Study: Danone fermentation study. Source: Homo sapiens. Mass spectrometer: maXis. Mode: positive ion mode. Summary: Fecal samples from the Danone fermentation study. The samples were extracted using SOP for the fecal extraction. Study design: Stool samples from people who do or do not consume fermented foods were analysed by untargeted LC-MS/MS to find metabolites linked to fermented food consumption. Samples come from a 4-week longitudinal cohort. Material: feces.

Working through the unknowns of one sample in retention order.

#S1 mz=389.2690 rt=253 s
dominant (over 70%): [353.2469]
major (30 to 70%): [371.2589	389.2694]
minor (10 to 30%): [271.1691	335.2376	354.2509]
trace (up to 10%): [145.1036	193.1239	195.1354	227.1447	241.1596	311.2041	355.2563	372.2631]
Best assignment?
[M+H-H2O]+ of C24H38O5; probably 7-Ketodeoxycholic acid, CC(CCC(=O)O)C1CCC2C3C(=O)CC4CC(O)CCC4(C)C3CC(O)C12C or a near isomer.
Chance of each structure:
  7-Ketodeoxycholic acid, CC(CCC(=O)O)C1CCC2C3C(=O)CC4CC(O)CCC4(C)C3CC(O)C12C as [M+H-H2O]+ (35%)
  CC(CCC(=O)O)C1CCC2C3=CCC4CC(O)CCC4(C)C3=CC(O)C21C as [M+H]+ (4%)
  other (61%)
Annotated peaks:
  m/z 227.1447 C16H19O+
  m/z 241.1596 C17H21O+
  m/z 271.1691 C18H23O2+
  m/z 335.2376 C24H31O+ (loss of 3 H2O)
  m/z 353.2469 C24H33O2+ (loss of 2 H2O)
  m/z 371.2589 C24H35O3+ (loss of H2O)
  m/z 389.2694 precursor

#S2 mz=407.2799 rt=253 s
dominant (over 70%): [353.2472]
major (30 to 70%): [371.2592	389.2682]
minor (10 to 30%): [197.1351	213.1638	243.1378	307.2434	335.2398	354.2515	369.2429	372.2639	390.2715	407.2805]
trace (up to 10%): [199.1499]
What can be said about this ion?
[M+H]+ of C24H38O5; probably 3-alpha-7-beta-12-keto, CC(CCC(=O)O)C1CCC2C3C(O)CC4CC(O)CCC4(C)C3CC(=O)C12C or a near isomer. Likely class: Steroids and steroid derivatives.
Chance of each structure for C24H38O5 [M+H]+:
  3-alpha-7-beta-12-keto, CC(CCC(=O)O)C1CCC2C3C(O)CC4CC(O)CCC4(C)C3CC(=O)C12C (29%)
  3alpha,12beta-Dihydroxy-11-oxo-5beta-cholan-24-oic Acid, CC(CCC(=O)O)C1CCC2C3CCC4CC(O)CCC4(C)C3C(=O)C(O)C12C (5%)
  CC(CCC(=O)O)C1CC(=O)C2C3CCC4CC(O)CCC4(C)C3CC(O)C12C (4%)
  other (62%)
Annotated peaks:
  m/z 213.1638 C16H21+
  m/z 307.2434 C23H31+
  m/z 353.2472 C24H33O2+ (loss of 3 H2O)
  m/z 371.2592 C24H35O3+ (loss of 2 H2O)
  m/z 389.2682 C24H37O4+ (loss of H2O)
  m/z 407.2805 precursor

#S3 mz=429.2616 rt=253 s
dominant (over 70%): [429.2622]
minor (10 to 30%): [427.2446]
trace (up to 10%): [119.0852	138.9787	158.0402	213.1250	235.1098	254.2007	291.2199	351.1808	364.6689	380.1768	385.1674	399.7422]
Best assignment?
Best ion formula, uncertain: C24H38NaO5+.

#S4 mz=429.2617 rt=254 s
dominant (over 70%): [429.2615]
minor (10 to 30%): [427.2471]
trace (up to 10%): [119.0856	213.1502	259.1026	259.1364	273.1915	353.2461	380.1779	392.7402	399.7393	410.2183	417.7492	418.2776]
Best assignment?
Best ion formula, uncertain: C24H38NaO5+.

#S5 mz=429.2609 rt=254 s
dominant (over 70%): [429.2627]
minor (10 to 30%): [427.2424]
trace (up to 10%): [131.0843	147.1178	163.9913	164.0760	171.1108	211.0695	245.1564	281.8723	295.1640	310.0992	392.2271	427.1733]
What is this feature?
Best ion formula, uncertain: C24H38NaO5+. A better scan would help confirm this.

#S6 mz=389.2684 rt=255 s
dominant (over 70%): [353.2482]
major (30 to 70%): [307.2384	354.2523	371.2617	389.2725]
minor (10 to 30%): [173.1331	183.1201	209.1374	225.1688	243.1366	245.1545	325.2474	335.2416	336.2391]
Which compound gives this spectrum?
Ion C24H37O4+, likely [M+H]+ of C24H36O4; structure open.

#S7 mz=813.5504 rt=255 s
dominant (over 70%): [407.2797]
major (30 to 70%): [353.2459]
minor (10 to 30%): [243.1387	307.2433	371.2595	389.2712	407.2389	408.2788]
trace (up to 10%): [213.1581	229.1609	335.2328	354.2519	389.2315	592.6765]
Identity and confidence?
Best ion formula, uncertain: C48H77O10+.
Annotated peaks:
  m/z 243.1387 C16H19O2+
  m/z 307.2433 C23H31+
  m/z 353.2459 C24H33O2+
  m/z 371.2595 C24H35O3+
  m/z 389.2315 C23H33O5+
  m/z 389.2712 C24H37O4+
  m/z 407.2389 C30H31O+
  m/z 407.2797 C24H39O5+

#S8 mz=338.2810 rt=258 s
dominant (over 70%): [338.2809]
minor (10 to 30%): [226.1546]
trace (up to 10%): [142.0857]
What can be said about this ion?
Best ion formula, uncertain: C19H36N3O2+. A better scan would help confirm this.
Annotated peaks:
  m/z 142.0857 C7H12NO2+
  m/z 226.1546 C11H20N3O2+
  m/z 338.2809 precursor

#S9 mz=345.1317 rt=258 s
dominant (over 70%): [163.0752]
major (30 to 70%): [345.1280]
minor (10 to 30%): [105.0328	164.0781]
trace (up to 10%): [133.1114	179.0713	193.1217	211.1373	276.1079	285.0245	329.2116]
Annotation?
Best ion formula, uncertain: C19H21O6+. A better scan would help confirm this.
Annotated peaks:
  m/z 105.0328 C7H5O+
  m/z 163.0752 C10H11O2+
  m/z 179.0713 C10H11O3+
  m/z 193.1217 C12H17O2+

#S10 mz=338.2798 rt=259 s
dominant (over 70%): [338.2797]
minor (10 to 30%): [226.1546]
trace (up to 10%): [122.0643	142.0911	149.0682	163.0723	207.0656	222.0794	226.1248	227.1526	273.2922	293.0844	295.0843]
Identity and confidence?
Best ion formula, uncertain: C19H36N3O2+.
Annotated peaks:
  m/z 226.1546 C11H20N3O2+
  m/z 338.2797 precursor

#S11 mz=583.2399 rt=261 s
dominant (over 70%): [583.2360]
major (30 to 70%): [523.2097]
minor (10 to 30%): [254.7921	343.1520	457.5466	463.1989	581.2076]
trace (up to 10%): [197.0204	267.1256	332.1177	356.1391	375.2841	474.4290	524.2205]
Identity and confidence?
Best ion formula, uncertain: C26H40NaO13+. A better scan would help confirm this.

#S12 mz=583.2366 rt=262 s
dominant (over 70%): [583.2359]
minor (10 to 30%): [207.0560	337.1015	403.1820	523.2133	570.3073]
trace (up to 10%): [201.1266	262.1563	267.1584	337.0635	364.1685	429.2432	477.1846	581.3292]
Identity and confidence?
Ion formula C26H40NaO13+; adduct and structure open. A better scan would help confirm this.

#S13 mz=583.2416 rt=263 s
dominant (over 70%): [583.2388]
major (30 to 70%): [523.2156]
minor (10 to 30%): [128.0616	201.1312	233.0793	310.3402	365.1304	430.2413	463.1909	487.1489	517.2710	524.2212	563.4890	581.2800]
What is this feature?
Best ion formula, uncertain: C28H39O13+. A better scan would help confirm this.

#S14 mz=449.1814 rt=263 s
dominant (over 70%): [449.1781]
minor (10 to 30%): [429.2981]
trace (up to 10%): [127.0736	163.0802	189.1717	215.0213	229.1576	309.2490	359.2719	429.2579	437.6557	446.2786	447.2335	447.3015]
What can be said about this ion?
Best ion formula, uncertain: C21H30NaO9+. A better scan would help confirm this.

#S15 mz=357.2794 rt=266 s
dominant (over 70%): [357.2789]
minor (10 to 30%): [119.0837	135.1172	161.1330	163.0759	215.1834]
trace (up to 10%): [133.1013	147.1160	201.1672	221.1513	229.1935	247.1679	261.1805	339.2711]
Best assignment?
Ion formula C24H37O2+; adduct and structure open.

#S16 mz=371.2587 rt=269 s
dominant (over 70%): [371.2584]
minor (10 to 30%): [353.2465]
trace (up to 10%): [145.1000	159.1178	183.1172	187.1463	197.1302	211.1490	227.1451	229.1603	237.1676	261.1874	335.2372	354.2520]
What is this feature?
Ion formula C24H35O3+; adduct and structure open.

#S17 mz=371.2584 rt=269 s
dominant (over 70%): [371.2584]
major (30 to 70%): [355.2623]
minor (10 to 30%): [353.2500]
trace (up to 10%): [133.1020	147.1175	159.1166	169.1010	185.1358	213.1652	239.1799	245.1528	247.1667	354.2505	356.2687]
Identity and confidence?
Ion formula C24H35O3+; adduct and structure open.

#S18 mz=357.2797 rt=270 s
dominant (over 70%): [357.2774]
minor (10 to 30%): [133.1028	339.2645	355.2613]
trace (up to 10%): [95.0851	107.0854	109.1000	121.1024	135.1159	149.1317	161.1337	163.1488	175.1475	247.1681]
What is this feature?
Ion formula C24H37O2+; adduct and structure open.

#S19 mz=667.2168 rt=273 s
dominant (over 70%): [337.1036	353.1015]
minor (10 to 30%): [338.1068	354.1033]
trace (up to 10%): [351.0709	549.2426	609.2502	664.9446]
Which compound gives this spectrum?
Formula candidates: C24H40N2NaO18+ 0.09. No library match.

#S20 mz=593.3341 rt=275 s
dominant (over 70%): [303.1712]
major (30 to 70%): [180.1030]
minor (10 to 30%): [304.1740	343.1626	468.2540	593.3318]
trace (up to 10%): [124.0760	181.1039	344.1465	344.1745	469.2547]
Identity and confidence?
[M+H]+ of C33H44N4O6; best candidate, uncertain: Urobilinogen, CCC1=C(C)C(Cc2[nH]c(Cc3[nH]c(CC4NC(=O)C(C)=C4CC)c(C)c3CCC(=O)O)c(CCC(=O)O)c2C)NC1=O. Likely class: Tetrapyrroles and derivatives.
Chance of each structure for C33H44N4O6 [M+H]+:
  Urobilinogen, CCC1=C(C)C(Cc2[nH]c(Cc3[nH]c(CC4NC(=O)C(C)=C4CC)c(C)c3CCC(=O)O)c(CCC(=O)O)c2C)NC1=O (62%)
  CCC1=C(C)C(Cc2[nH]c(Cc3[nH]c(CC4NC(=O)C(CC)=C4C)c(C)c3CCC(=O)O)c(CCC(=O)O)c2C)NC1=O (6%)
  other (32%)
Annotated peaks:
  m/z 124.0760 C7H10NO+
  m/z 180.1030 C10H14NO2+
  m/z 303.1712 C17H23N2O3+
  m/z 343.1626 C14H23N4O6+
  m/z 344.1745 C22H22N3O+
  m/z 468.2540 C31H34NO3+
  m/z 593.3318 precursor

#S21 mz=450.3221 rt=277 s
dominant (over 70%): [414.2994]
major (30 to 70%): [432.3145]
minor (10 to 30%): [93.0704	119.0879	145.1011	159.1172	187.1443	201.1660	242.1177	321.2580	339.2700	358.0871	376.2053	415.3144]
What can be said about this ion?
[M+H]+ of C26H43NO5; a weak lead is glycodeoxycholic acid, CC(CCC(=O)NCC(=O)O)C1CCC2C3CCC4CC(O)CCC4(C)C3CC(O)C12C or something close to it.
Chance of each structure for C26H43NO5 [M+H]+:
  glycodeoxycholic acid, CC(CCC(=O)NCC(=O)O)C1CCC2C3CCC4CC(O)CCC4(C)C3CC(O)C12C (36%)
  other (64%)
Annotated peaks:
  m/z 93.0704 C7H9+
  m/z 145.1011 C11H13+
  m/z 159.1172 C12H15+
  m/z 242.1177 C15H16NO2+
  m/z 321.2580 C24H33+
  m/z 339.2700 C24H35O+
  m/z 414.2994 C26H40NO3+ (loss of 2 H2O)

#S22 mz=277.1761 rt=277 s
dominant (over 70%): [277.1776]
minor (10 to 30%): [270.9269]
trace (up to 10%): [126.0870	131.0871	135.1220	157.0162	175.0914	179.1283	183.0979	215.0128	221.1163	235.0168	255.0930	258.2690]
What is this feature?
Best ion formula, uncertain: C15H26NaO3+. A better scan would help confirm this.

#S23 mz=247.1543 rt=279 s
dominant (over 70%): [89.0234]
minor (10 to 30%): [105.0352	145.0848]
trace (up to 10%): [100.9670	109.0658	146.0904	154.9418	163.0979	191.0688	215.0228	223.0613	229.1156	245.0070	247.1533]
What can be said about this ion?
Best ion formula, uncertain: C12H23O5+.
Chance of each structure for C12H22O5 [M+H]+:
  butyl 2-(2-butoxy-2-oxoethoxy)acetate, CCCCOC(=O)COCC(=O)OCCCC (29%)
  other (71%)
Annotated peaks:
  m/z 89.0234 C3H5O3+
  m/z 109.0658 C7H9O+
  m/z 247.1533 precursor

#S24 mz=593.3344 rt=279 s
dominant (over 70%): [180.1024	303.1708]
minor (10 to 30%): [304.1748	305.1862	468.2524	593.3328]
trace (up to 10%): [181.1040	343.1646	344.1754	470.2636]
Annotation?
[M+H]+ of C33H44N4O6; best candidate, uncertain: Urobilinogen, CCC1=C(C)C(Cc2[nH]c(Cc3[nH]c(CC4NC(=O)C(C)=C4CC)c(C)c3CCC(=O)O)c(CCC(=O)O)c2C)NC1=O. Likely class: Tetrapyrroles and derivatives.
Chance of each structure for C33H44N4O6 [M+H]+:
  Urobilinogen, CCC1=C(C)C(Cc2[nH]c(Cc3[nH]c(CC4NC(=O)C(C)=C4CC)c(C)c3CCC(=O)O)c(CCC(=O)O)c2C)NC1=O (55%)
  CCC1=C(C)C(Cc2[nH]c(Cc3[nH]c(CC4NC(=O)C(CC)=C4C)c(C)c3CCC(=O)O)c(CCC(=O)O)c2C)NC1=O (8%)
  other (37%)
Annotated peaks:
  m/z 180.1024 C10H14NO2+
  m/z 303.1708 C17H23N2O3+
  m/z 305.1862 C17H25N2O3+
  m/z 343.1646 C19H23N2O4+
  m/z 344.1754 C22H22N3O+
  m/z 470.2636 C26H36N3O5+
  m/z 593.3328 precursor

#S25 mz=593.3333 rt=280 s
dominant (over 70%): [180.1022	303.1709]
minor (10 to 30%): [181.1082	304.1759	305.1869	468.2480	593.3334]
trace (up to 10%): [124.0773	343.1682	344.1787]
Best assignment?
[M+H]+ of C33H44N4O6; best candidate, uncertain: Urobilinogen, CCC1=C(C)C(Cc2[nH]c(Cc3[nH]c(CC4NC(=O)C(C)=C4CC)c(C)c3CCC(=O)O)c(CCC(=O)O)c2C)NC1=O. Likely class: Tetrapyrroles and derivatives.
Chance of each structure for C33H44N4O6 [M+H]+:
  Urobilinogen, CCC1=C(C)C(Cc2[nH]c(Cc3[nH]c(CC4NC(=O)C(C)=C4CC)c(C)c3CCC(=O)O)c(CCC(=O)O)c2C)NC1=O (65%)
  CCC1=C(C)C(Cc2[nH]c(Cc3[nH]c(CC4NC(=O)C(CC)=C4C)c(C)c3CCC(=O)O)c(CCC(=O)O)c2C)NC1=O (6%)
  other (29%)
Annotated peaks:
  m/z 180.1022 C10H14NO2+
  m/z 303.1709 C17H23N2O3+
  m/z 305.1869 C17H25N2O3+
  m/z 468.2480 C26H34N3O5+
  m/z 593.3334 precursor

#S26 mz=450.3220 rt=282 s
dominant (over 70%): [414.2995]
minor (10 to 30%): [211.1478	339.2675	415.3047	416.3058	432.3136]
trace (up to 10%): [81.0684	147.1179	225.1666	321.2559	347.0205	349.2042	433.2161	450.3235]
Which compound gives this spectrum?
[M+H]+ of C26H43NO5; best candidate, uncertain: glycodeoxycholic acid, CC(CCC(=O)NCC(=O)O)C1CCC2C3CCC4CC(O)CCC4(C)C3CC(O)C12C. Likely class: Steroids and steroid derivatives.
Chance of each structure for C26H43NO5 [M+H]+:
  glycodeoxycholic acid, CC(CCC(=O)NCC(=O)O)C1CCC2C3CCC4CC(O)CCC4(C)C3CC(O)C12C (56%)
  Glycohyodeoxycholic acid, CC(CCC(=O)NCC(=O)O)C1CCC2C3CC(O)C4CC(O)CCC4(C)C3CCC12C (6%)
  CC(CCC(=O)NCC(=O)O)C1CCC2C3C(O)CC4C(O)CCCC4(C)C3CCC12C (4%)
  other (34%)
Annotated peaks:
  m/z 147.1179 C11H15+
  m/z 211.1478 C16H19+
  m/z 339.2675 C24H35O+
  m/z 414.2995 C26H40NO3+ (loss of 2 H2O)
  m/z 432.3136 C26H42NO4+ (loss of H2O)
  m/z 450.3235 precursor

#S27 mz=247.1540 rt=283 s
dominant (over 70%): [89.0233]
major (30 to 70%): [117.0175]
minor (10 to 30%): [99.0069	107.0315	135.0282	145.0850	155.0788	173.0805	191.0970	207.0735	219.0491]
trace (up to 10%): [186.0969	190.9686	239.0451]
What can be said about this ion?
Best ion formula, uncertain: C12H23O5+. A better scan would help confirm this.
Chance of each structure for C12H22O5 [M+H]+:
  butyl 2-(2-butoxy-2-oxoethoxy)acetate, CCCCOC(=O)COCC(=O)OCCCC (21%)
  dibutyl (s)-malate, CCCCOC(=O)CC(O)C(=O)OCCCC (6%)
  other (73%)
Annotated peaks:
  m/z 89.0233 C3H5O3+
  m/z 99.0069 C4H3O3+
  m/z 117.0175 C4H5O4+
  m/z 135.0282 C4H7O5+
  m/z 173.0805 C8H13O4+ (loss of C4H10O)

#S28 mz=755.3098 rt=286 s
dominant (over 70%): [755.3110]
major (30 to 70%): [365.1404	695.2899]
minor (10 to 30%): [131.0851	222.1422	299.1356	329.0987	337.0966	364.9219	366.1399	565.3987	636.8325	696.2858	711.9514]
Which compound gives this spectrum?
Ion formula C34H52NaO17+; adduct and structure open. A better scan would help confirm this.

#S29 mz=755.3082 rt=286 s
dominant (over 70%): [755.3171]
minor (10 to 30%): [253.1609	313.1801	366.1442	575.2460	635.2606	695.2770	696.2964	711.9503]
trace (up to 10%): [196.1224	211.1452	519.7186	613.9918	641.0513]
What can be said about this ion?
Mass differences fit C6H12O6 to 575.2460. No formula scored well. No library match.
